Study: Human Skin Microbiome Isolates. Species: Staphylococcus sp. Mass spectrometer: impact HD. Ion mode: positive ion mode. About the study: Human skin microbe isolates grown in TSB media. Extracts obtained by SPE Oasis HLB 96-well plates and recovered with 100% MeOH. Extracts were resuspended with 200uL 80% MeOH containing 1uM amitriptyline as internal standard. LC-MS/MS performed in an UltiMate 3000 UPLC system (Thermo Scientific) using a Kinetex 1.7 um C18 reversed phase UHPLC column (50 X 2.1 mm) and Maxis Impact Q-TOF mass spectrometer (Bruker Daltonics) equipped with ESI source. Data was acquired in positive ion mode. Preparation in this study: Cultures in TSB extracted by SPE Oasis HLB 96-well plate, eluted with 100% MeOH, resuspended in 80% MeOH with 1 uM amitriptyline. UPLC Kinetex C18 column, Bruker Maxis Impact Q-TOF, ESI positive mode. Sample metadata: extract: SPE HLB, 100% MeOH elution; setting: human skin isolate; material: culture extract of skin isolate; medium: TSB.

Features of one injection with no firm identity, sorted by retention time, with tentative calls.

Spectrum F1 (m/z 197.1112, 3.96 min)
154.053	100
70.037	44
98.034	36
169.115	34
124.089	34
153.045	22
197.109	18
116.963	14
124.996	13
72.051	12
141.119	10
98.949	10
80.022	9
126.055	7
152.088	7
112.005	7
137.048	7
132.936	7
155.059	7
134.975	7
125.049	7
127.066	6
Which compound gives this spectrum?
Losses from the precursor: CO to 169.115.

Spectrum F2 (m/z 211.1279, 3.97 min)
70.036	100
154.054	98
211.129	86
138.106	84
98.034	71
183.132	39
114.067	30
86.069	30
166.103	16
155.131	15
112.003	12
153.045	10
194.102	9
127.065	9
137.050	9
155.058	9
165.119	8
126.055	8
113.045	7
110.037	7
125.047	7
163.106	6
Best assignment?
Losses from the precursor: CO to 183.132. Low-mass fragments fit 114.067 C4H8N3O+.

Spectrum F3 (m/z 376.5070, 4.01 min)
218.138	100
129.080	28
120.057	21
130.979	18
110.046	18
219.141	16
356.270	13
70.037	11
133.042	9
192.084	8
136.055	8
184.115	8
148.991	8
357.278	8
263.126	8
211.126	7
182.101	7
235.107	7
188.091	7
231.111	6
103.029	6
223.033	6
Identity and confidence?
Reads as inorganic or metal-containing ion. This scan alone may not settle the call.

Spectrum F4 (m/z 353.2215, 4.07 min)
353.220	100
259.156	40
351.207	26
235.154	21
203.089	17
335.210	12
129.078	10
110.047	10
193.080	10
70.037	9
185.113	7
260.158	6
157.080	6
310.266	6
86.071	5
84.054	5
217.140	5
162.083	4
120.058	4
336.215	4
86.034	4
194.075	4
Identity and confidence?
Losses from the precursor: H2O to 335.210. Low-mass fragments fit 86.071 C3H8N3+.

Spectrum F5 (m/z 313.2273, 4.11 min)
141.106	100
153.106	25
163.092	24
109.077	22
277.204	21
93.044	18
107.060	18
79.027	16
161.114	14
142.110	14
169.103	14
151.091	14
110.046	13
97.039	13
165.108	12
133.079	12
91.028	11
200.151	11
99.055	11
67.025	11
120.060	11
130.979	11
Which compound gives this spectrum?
No confident match or formula.

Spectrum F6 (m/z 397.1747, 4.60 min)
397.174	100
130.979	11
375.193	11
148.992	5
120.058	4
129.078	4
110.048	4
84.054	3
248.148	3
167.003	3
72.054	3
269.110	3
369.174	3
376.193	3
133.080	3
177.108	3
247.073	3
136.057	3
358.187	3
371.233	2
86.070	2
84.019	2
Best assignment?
Tentative composition C20H26N2NaO5+. This scan alone may not settle the call.

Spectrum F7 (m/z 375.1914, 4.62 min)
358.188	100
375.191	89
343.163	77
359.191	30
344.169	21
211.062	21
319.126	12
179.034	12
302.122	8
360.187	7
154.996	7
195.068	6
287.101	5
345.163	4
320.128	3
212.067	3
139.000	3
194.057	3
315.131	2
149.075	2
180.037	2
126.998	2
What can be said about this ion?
Tentative composition C20H27N2O5+. This ion alone may not settle the call.

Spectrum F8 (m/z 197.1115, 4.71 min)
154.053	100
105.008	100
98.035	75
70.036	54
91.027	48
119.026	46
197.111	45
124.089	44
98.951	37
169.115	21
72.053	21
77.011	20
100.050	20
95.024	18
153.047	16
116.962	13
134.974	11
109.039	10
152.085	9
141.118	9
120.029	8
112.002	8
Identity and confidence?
Low-mass fragments fit 100.050 C3H6N3O+.
